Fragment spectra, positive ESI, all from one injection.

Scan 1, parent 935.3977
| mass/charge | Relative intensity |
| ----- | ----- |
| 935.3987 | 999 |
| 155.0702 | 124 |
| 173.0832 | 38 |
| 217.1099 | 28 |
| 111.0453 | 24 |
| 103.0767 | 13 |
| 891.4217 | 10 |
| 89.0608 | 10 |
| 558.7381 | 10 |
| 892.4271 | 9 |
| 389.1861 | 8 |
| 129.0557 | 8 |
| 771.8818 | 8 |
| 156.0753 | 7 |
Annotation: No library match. Formula: undetermined. Small ions: 129.0557 C6H9O3+, 111.0453 C6H7O2+, 103.0767 C5H11O2+, 89.0608 C4H9O2+. It comes off at 5.7 min.

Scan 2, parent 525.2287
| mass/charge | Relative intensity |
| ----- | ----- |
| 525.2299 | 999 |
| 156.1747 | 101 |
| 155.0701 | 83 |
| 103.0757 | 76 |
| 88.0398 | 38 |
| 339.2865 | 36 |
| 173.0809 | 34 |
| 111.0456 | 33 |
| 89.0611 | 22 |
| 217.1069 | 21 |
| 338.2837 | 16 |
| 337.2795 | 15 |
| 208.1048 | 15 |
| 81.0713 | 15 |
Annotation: Best ion formula, uncertain: C24H38NaO11+. Another ion of the same compound would help confirm this. It comes off at 5.7 min.

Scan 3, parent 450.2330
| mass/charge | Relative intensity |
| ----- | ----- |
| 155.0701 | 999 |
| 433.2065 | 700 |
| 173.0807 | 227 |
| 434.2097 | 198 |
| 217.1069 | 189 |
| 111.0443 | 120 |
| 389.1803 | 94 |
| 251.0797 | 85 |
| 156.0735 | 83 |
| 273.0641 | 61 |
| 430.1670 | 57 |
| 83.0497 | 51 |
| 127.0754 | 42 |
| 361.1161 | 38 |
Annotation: Likely 1,4,7,14,17,20-hexaoxacyclohexacosane-8,13,21,26-tetrone, O=C1CCCCC(=O)OCCOCCOC(=O)CCCCC(=O)OCCOCCO1 (C20H32O10, [M+NH4]+). Class: Carboxylic acids and derivatives. It comes off at 5.7 min.
Fragment ions: 433.2065 = C20H33O10+ | 389.1803 = C18H29O9+ | 217.1069 = C10H17O5+ | 127.0754 = C7H11O2+ | 111.0443 = C6H7O2+ | 83.0497 = C5H7O+
Chance of each structure for C20H32O10 [M+NH4]+: 1,4,7,14,17,20-hexaoxacyclohexacosane-8,13,21,26-tetrone, O=C1CCCCC(=O)OCCOCCOC(=O)CCCCC(=O)OCCOCCO1 (0.73) | not listed (0.27)

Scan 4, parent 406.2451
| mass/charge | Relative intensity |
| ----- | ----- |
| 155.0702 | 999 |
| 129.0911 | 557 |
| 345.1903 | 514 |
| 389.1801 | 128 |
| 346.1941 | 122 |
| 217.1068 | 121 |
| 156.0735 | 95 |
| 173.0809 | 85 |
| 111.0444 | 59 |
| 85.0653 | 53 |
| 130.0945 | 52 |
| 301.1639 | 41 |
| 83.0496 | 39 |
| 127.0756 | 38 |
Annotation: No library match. Candidate ion formulas, none certain: C19H36NO8+ (score 0.23, explains 77%). It comes off at 5.7 min.

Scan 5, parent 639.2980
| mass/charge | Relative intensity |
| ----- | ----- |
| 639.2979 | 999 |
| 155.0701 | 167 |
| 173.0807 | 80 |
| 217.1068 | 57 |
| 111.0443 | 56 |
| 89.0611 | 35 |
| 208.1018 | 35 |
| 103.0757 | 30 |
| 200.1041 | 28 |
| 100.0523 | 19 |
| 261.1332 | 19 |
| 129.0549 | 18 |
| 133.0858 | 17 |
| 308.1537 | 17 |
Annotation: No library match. Formula: undetermined. Small ions: 89.0611 C4H9O2+. It comes off at 5.8 min.

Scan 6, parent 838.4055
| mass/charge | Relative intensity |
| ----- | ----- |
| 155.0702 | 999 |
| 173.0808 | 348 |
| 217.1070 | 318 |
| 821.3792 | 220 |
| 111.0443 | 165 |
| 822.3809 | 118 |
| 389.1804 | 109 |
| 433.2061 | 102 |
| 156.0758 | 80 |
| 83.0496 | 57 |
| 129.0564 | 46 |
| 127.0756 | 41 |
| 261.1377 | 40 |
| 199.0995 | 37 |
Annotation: Likely formula C38H60O19 ([M+NH4]+, ion C38H64NO19+). It comes off at 5.8 min.
Fragment ions: 822.3809 = C37H60NO19+ | 821.3792 = C38H61O19+ | 433.2061 = C20H33O10+ | 389.1804 = C18H29O9+ | 217.1070 = C10H17O5+ | 127.0756 = C7H11O2+ | 111.0443 = C6H7O2+ | 83.0496 = C5H7O+

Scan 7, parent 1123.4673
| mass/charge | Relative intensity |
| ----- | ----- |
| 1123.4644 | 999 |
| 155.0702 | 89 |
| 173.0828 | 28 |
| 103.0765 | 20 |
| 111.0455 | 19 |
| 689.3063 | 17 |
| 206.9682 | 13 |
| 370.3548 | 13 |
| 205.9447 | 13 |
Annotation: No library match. Formula: undetermined. Small ions: 111.0455 C6H7O2+, 103.0765 C5H11O2+. It comes off at 5.8 min.

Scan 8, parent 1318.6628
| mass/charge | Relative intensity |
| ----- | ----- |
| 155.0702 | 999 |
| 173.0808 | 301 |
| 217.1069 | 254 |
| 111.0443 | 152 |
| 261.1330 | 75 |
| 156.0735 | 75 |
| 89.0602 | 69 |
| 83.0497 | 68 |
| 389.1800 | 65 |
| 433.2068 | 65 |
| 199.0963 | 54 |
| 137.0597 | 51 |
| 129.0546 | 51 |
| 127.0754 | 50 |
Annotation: Best ion formula, uncertain: C60H104NO30+. Another ion of the same compound would help confirm this. It comes off at 5.9 min.
Fragment ions: 433.2068 = C20H33O10+ | 389.1800 = C18H29O9+ | 261.1330 = C12H21O6+ | 217.1069 = C10H17O5+ | 199.0963 = C10H15O4+ | 137.0597 = C8H9O2+ | 129.0546 = C6H9O3+ | 127.0754 = C7H11O2+ | 111.0443 = C6H7O2+ | 89.0602 = C4H9O2+ | 83.0497 = C5H7O+

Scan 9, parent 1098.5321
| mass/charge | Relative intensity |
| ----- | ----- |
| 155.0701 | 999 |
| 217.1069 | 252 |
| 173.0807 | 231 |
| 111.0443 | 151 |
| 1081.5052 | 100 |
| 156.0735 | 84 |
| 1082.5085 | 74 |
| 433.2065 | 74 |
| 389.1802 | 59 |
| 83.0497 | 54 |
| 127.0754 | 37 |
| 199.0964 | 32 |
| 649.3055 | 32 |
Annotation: Likely formula C50H80O25 ([M+NH4]+, ion C50H84NO25+). It comes off at 5.9 min.
Fragment ions: 1082.5085 = C49H80NO25+ | 1081.5052 = C50H81O25+ | 433.2065 = C20H33O10+ | 389.1802 = C18H29O9+ | 217.1069 = C10H17O5+ | 111.0443 = C6H7O2+ | 83.0497 = C5H7O+

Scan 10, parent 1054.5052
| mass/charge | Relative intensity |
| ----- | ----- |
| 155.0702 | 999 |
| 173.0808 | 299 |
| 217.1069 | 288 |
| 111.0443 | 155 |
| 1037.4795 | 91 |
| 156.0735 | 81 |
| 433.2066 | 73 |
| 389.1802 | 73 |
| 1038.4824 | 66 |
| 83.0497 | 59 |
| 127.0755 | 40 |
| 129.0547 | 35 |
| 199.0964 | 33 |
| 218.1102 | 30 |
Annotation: Best ion formula, uncertain: C48H80NO24+. It comes off at 5.9 min.
Fragment ions: 1038.4824 = C47H76NO24+ | 1037.4795 = C48H77O24+ | 433.2066 = C20H33O10+ | 389.1802 = C18H29O9+ | 217.1069 = C10H17O5+ | 127.0755 = C7H11O2+ | 111.0443 = C6H7O2+ | 83.0497 = C5H7O+

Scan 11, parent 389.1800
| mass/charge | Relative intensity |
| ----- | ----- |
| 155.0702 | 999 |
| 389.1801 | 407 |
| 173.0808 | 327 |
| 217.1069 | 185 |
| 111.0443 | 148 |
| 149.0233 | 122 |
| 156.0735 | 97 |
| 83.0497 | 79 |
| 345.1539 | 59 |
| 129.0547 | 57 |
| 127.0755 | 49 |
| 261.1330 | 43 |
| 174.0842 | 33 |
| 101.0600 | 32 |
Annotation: Tentatively 1,4,7,14,17-pentaoxacyclotricosane-8,13,18,23-tetrone, O=C1CCCCC(=O)OCCOC(=O)CCCCC(=O)OCCOCCO1 (C18H28O9, [M+H]+). It comes off at 5.9 min.
Fragment ions: 389.1801 = precursor | 345.1539 = C16H25O8+ | 261.1330 = C12H21O6+ | 217.1069 = C10H17O5+ | 149.0233 = C8H5O3+ | 129.0547 = C6H9O3+ | 127.0755 = C7H11O2+ | 111.0443 = C6H7O2+ | 83.0497 = C5H7O+
Chance of each structure for C18H28O9 [M+H]+: 1,4,7,14,17-pentaoxacyclotricosane-8,13,18,23-tetrone, O=C1CCCCC(=O)OCCOC(=O)CCCCC(=O)OCCOCCO1 (0.65) | not listed (0.35)

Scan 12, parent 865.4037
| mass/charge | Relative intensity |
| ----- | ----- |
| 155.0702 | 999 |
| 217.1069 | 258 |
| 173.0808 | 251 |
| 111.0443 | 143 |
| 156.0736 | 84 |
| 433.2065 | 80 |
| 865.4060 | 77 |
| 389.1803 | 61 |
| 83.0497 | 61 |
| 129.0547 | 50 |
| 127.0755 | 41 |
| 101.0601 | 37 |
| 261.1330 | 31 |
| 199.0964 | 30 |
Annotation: Best ion formula, uncertain: C40H65O20+. It comes off at 5.9 min.
Fragment ions: 865.4060 = precursor | 433.2065 = C20H33O10+ | 389.1803 = C18H29O9+ | 217.1069 = C10H17O5+ | 129.0547 = C6H9O3+ | 127.0755 = C7H11O2+ | 111.0443 = C6H7O2+ | 83.0497 = C5H7O+

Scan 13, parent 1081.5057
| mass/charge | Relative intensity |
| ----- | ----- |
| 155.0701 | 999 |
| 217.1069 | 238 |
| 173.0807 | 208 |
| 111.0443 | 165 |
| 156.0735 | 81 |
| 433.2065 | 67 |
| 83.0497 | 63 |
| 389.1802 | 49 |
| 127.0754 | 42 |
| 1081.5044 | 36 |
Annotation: Best ion formula, uncertain: C50H81O25+. It comes off at 5.9 min.
Fragment ions: 1081.5044 = precursor | 433.2065 = C20H33O10+ | 389.1802 = C18H29O9+ | 217.1069 = C10H17O5+ | 127.0754 = C7H11O2+ | 111.0443 = C6H7O2+ | 83.0497 = C5H7O+

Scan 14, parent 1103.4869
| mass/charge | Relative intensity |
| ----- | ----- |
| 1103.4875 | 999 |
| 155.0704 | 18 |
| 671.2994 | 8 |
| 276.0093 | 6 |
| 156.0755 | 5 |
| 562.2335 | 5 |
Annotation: Best ion formula, uncertain: C52H79O25+. This scan alone may not settle the call. It comes off at 5.9 min.
Fragment ions: 1103.4875 = precursor | 671.2994 = C25H51O20+
Chance of each structure for C52H78O25 [M+H]+: COCC1OC(OC2C(COCc3ccccc3)OC(C)C(OC)C2OC)C(OC)C(OC)C1OC1OC(CO)C(OC2OC(CO)C(OC3OC4COC(c5ccccc5)OC4C(O)C3O)C(O)C2O)C(OC)C1OC (0.11) | not listed (0.89)

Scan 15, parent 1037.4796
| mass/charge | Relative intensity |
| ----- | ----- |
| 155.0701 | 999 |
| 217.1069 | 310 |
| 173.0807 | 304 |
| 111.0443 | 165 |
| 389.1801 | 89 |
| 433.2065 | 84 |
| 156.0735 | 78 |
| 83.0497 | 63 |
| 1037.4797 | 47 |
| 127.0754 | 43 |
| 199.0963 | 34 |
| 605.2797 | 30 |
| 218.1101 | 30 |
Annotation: Likely formula C48H76O24 ([M+H]+, ion C48H77O24+). It comes off at 5.9 min.
Fragment ions: 1037.4797 = precursor | 433.2065 = C20H33O10+ | 389.1801 = C18H29O9+ | 217.1069 = C10H17O5+ | 127.0754 = C7H11O2+ | 111.0443 = C6H7O2+ | 83.0497 = C5H7O+

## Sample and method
Organism or sample type: Homo sapiens
MS platform: Q Exactive
Preparation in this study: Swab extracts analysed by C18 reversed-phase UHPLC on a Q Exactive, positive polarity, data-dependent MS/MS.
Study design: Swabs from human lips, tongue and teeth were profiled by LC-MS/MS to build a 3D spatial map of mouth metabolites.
This injection: material: mouth swab; method: C18 RP-UHPLC, Q Exactive, positive mode
Title: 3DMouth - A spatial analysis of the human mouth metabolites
